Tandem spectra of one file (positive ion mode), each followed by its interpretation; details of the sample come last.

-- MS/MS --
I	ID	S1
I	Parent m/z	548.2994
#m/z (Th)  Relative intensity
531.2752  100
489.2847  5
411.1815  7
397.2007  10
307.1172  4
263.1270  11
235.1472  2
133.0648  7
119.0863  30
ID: Mass differences fit NH3 to 531.2752. Likely formula C33H38O6 ([M+NH4]+, ion C33H42NO6+). RT 137 s.

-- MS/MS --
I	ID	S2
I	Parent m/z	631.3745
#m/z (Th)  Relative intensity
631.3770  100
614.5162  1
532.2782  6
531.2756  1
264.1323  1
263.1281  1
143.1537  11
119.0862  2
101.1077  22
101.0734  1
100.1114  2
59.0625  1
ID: Low-mass fragments fit 143.1537 C8H19N2+, 119.0862 C9H11+, 101.1077 C5H13N2+. No confident formula. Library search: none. RT 128 s.

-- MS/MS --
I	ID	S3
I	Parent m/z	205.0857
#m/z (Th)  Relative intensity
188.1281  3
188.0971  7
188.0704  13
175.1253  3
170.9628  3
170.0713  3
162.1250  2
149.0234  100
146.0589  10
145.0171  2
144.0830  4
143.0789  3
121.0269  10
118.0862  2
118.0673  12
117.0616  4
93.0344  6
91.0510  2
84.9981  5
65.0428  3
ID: Mass differences fit C4H8 to 149.0234. Tentatively Monobutyl phthalate, CCCCOC(=O)c1ccccc1C(=O)O (C12H14O4, [M+H-H2O]+). Likely class: Benzene and substituted derivatives. This scan alone may not settle the call. RT 119 s.
Possible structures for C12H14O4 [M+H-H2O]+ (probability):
Monobutyl phthalate, CCCCOC(=O)c1ccccc1C(=O)O (66%)
none of these (34%)

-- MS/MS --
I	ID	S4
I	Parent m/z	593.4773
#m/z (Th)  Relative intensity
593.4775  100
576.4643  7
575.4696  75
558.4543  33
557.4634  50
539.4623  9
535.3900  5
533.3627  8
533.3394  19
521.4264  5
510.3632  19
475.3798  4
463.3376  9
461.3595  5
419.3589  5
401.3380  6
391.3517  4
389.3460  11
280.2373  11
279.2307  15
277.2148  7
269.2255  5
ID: Mass differences fit H2O to 575.4696. Tentative composition C36H65O6+. This scan alone may not settle the call. RT 118 s.

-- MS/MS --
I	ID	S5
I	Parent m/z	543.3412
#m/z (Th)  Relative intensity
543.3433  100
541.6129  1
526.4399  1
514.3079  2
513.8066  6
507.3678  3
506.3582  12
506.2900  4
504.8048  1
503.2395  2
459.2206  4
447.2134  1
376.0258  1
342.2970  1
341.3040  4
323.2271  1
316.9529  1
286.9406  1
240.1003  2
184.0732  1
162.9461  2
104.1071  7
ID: Low-mass fragments fit 104.1071 C5H14NO+. Often a marker: 104.1071 (choline); isomers are possible. No confident formula. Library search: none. RT 144 s.

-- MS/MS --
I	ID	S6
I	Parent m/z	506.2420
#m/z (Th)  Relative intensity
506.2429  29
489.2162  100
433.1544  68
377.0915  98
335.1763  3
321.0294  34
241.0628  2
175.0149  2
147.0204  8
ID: Mass differences fit NH3 to 489.2162. Likely formula C23H38O7P2 ([M+NH4]+, ion C23H42NO7P2+). RT 125 s.
Possible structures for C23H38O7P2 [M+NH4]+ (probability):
CC(C)(C)c1cc(C(C)(C)C)c(OP2OCC3(CO2)COP(=O)(O)OC3)c(C(C)(C)C)c1 (in silico) (18%)
none of these (82%)

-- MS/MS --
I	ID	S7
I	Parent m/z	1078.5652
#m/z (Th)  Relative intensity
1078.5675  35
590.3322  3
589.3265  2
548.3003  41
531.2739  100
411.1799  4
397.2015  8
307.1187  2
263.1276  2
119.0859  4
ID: Tentative composition C66H80NO12+. Another ion of the same compound would help confirm this. Some main peaks are unassigned, so the spectrum may be mixed. RT 131 s.

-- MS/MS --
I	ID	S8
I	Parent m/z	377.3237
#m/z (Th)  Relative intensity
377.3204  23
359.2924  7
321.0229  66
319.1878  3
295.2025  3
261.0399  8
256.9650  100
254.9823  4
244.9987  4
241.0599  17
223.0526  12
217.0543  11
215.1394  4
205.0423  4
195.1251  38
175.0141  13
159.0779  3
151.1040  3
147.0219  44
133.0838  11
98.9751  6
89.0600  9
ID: Tentative composition C21H45O5+. This scan alone may not settle the call. RT 129 s.

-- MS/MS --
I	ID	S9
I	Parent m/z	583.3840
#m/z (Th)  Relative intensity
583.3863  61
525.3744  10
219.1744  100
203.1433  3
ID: Tentative composition C33H51N4O5+. RT 153 s.
Possible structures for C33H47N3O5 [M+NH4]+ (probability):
CC(C)(C)c1cc(Cn2c(=O)[nH]c(=O)n(Cc3cc(C(C)(C)C)c(O)c(C(C)(C)C)c3)c2=O)cc(C(C)(C)C)c1O (46%)
none of these (54%)

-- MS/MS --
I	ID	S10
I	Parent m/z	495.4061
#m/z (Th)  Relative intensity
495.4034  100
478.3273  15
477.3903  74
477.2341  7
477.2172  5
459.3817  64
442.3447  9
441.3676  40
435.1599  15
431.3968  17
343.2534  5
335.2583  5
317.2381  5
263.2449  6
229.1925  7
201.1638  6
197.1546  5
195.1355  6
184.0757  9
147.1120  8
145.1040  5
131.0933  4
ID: Tentative composition C30H55O5+. This scan alone may not settle the call. RT 117 s.

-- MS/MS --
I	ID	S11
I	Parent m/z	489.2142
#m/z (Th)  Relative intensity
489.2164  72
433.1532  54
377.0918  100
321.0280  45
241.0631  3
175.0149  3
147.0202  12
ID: Mass differences fit C4H8 to 433.1532. Tentative composition C23H39O7P2+. Another ion of the same compound would help confirm this. RT 124 s.

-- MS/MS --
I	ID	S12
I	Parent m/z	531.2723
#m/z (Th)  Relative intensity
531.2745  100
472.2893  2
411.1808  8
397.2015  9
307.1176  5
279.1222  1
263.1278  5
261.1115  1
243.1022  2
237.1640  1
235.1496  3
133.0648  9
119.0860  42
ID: Tentative composition C33H39O6+. Another ion of the same compound would help confirm this. RT 123 s.

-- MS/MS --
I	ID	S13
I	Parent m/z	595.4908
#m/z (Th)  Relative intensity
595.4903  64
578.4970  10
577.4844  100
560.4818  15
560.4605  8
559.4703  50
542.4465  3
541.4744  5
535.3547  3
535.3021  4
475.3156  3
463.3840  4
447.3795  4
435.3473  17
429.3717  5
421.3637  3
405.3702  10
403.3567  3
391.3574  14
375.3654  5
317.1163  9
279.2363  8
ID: Mass differences fit 2 H2O to 559.4703. Tentative composition C36H67O6+. Another ion of the same compound would help confirm this. RT 138 s.

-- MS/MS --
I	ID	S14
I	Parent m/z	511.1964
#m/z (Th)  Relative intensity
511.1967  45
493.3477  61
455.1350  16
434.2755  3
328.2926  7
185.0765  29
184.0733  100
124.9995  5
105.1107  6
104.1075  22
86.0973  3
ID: Mass differences fit C4H8 to 455.1350. Low-mass fragments fit 104.1075 C5H14NO+. Often a marker: 104.1075 (choline); isomers are possible. No confident formula. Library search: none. RT 125 s.

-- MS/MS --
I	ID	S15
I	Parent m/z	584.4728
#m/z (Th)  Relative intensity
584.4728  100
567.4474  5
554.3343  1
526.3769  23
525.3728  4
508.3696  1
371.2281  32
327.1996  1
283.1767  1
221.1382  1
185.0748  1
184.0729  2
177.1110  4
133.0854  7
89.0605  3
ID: Mass differences fit NH3 to 567.4474. Tentatively CCCCCCCCCCCCCCOCCOCCOCCOCCOCCOCCOCCOCCO or a related isomer (C30H62O9, [M+NH4]+). RT 140 s.
Possible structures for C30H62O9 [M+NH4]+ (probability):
CCCCCCCCCCCCCCOCCOCCOCCOCCOCCOCCOCCOCCO (39%)
CCCCCCCCCCCCC(C)OCCOCCOCCOCCOCCOCCOCCOCCO (in silico) (5%)
none of these (56%)

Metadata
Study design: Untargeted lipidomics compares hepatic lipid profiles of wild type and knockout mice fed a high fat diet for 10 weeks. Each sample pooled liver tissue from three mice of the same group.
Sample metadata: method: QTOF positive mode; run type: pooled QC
Study: Metabolomics Workbench ST000683 - GNPS - Untargeted Lipidomics for hepatic lipid profile wild type versus knockout
Tags: Metabolomics Workbench, ST000683, MS analysis
